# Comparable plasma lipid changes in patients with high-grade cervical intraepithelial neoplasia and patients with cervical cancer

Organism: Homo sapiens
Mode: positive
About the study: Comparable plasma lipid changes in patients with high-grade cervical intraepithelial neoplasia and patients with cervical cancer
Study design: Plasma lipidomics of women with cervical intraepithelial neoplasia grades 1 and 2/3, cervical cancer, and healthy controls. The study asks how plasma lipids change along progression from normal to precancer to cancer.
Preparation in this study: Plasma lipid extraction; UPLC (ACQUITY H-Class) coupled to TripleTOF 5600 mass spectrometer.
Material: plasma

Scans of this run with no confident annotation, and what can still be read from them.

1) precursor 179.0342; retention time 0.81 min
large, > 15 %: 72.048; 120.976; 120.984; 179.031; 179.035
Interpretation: Likely inorganic or metal-containing ion.

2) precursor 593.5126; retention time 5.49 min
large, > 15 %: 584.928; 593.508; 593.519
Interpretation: Likely inorganic or metal-containing ion. This scan alone may not settle the call.

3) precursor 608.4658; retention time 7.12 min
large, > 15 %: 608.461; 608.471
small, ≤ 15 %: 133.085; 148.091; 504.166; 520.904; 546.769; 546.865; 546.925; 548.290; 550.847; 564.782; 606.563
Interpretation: Best ion formula, uncertain: C32H67NO7P+. This scan alone may not settle the call.

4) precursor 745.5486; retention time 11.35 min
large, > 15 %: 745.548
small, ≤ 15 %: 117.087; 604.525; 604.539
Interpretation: Tentatively the lipid PC 32:3 (C40H74NO8P, [M+NH4]+). This scan alone may not settle the call.
Peak formulas, by exact mass: 745.548 C40H78N2O8P+ (precursor) | 604.539 C35H75NO4P+

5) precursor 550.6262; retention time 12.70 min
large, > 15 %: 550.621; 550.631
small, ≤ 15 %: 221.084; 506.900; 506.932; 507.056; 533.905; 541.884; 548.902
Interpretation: Likely inorganic or metal-containing ion.

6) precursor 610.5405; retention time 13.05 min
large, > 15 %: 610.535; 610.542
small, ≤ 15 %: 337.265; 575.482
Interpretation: Best ion formula, uncertain: C37H72NO5+.
